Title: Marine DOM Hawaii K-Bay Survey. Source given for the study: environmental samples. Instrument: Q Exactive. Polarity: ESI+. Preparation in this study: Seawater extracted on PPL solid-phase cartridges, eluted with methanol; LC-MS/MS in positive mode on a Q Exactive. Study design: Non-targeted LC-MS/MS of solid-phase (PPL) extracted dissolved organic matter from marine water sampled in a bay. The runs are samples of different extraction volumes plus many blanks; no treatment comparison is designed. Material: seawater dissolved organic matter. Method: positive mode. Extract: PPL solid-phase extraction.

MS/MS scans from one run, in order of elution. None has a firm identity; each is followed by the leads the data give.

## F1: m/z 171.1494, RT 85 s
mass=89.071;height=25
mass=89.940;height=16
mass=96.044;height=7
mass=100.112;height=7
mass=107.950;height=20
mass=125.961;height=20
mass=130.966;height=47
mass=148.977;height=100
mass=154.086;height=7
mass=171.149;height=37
Small ions: 100.112 C6H14N+, 89.071 C3H9N2O+. No confident formula. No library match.

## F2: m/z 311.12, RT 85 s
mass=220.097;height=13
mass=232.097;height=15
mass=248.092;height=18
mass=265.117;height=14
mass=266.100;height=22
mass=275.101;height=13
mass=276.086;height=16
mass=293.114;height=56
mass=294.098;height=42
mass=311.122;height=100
No confident formula. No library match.

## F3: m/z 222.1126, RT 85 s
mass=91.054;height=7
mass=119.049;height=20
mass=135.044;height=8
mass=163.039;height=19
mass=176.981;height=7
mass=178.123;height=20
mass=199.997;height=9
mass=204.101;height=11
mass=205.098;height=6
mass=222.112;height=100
Small ions: 91.054 C7H7+. Possible markers: 91.054 (benzyl or tropylium). No confident formula. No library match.

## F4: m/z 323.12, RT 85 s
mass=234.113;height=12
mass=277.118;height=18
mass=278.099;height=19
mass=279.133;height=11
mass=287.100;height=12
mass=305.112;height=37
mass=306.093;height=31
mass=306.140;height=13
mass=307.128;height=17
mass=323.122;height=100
No confident formula. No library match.

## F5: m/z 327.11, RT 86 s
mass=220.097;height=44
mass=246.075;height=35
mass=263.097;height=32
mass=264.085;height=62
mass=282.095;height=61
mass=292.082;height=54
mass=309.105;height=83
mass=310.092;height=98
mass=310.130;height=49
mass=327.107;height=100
No confident formula. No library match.

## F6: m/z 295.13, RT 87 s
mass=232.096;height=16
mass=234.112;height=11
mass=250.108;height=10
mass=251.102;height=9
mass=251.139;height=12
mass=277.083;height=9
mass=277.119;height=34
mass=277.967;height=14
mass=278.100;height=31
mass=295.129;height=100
Probably not a sample metabolite as such: calcium adduct ion, CaC11H24N2O3Na+.

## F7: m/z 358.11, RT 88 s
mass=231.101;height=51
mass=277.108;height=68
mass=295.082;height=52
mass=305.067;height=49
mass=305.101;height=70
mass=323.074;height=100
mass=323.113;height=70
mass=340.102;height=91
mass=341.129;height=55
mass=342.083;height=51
No confident formula. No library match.

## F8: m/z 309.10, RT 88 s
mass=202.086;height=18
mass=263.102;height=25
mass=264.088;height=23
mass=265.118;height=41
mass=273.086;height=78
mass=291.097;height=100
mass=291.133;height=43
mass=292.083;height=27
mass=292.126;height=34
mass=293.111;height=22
No confident formula. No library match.

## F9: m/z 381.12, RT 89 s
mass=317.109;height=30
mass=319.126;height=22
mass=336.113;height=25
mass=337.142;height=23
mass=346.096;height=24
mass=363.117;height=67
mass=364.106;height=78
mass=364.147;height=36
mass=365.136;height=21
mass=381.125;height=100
No confident formula. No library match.

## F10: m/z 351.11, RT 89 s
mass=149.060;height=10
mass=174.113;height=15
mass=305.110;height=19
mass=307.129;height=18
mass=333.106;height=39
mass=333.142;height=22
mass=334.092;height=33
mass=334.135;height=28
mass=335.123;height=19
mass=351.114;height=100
No confident formula. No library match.

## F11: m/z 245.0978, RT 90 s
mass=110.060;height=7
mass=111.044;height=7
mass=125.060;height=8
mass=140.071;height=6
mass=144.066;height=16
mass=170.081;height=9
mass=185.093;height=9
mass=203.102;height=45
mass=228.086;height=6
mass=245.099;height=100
No confident formula. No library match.

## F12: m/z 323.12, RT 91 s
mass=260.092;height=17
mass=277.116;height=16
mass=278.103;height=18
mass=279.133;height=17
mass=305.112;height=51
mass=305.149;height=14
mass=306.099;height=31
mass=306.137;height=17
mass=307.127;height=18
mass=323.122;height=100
No confident formula. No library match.

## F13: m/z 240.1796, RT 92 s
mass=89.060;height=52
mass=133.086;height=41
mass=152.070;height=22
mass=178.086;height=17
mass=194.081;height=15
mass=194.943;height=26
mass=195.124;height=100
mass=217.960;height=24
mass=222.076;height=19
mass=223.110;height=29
No confident formula. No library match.

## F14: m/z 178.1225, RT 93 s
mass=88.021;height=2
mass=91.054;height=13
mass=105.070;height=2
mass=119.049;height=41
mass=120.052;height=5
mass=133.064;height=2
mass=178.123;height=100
Small ions: 91.054 C7H7+. Possible markers: 91.054 (benzyl or tropylium). No confident formula. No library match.

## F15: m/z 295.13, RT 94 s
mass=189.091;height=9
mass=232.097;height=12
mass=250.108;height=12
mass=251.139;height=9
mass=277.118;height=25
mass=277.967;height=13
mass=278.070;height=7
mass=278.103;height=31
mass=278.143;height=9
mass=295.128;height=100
Probably not a sample metabolite as such: calcium adduct ion, CaC11H24N2O3Na+.

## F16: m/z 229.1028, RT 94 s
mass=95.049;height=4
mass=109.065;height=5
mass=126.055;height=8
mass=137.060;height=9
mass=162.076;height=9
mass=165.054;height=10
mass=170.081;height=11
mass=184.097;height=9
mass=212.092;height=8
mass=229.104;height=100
No confident formula. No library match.

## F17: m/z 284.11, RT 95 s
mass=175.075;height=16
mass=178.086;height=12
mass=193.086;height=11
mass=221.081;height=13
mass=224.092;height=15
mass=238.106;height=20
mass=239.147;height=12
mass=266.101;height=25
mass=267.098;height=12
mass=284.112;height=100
No confident formula. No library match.

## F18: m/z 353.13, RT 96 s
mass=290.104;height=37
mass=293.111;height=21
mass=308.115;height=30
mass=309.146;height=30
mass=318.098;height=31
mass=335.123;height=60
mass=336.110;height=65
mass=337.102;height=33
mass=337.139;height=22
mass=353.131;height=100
No confident formula. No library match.

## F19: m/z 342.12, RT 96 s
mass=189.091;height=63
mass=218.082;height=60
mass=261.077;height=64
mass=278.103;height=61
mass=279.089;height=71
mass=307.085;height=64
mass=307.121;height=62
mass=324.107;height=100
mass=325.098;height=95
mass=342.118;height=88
No confident formula. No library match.

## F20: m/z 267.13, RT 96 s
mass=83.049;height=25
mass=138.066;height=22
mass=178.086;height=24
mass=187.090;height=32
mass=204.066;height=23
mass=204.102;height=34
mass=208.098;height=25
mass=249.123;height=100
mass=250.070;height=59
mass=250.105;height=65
Probably not a sample metabolite as such: calcium adduct ion, CaC10H27O3S+.

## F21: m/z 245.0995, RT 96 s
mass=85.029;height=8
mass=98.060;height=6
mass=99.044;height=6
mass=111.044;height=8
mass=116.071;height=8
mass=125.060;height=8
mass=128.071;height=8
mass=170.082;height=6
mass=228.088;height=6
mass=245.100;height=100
Small ions: 170.082 C8H12NO3+, 128.071 C6H10NO2+, 116.071 C5H10NO2+. No confident formula. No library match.

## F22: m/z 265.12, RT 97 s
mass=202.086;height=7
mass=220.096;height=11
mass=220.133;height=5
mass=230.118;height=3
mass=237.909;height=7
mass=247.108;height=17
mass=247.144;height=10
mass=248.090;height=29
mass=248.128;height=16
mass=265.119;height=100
Probably not a sample metabolite as such: calcium adduct ion, CaC10H22N2O2Na+.

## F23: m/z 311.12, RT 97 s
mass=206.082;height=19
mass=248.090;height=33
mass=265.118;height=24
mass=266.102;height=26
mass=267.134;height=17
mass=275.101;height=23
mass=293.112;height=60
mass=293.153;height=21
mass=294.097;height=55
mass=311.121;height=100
No confident formula. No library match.

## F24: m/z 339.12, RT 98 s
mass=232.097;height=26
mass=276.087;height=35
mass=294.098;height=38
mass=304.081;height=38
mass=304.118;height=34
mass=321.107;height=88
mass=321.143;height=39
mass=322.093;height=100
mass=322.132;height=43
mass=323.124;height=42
No confident formula. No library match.

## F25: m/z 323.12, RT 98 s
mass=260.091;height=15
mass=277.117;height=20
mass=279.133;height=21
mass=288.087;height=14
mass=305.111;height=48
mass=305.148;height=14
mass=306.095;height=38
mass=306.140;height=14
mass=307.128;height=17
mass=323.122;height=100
No confident formula. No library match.

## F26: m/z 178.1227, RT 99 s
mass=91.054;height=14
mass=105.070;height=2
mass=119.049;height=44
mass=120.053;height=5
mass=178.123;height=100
Small ions: 91.054 C7H7+. Possible markers: 91.054 (benzyl or tropylium). No confident formula. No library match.

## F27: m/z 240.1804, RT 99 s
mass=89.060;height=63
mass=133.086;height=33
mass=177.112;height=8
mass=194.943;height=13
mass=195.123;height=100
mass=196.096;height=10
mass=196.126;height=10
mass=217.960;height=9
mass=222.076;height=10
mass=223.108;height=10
No confident formula. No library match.

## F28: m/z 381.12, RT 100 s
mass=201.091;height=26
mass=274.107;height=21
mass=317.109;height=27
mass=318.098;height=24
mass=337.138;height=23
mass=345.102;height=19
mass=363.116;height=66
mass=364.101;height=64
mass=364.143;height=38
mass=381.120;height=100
No confident formula. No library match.

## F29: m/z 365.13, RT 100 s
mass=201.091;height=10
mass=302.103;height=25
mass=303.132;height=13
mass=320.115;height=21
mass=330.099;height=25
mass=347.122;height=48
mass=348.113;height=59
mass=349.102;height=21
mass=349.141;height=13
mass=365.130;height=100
No confident formula. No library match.

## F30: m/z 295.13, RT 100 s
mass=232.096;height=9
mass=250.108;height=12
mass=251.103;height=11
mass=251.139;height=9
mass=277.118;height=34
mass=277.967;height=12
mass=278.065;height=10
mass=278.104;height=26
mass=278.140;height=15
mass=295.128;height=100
Probably not a sample metabolite as such: calcium adduct ion, CaC11H24N2O3Na+.
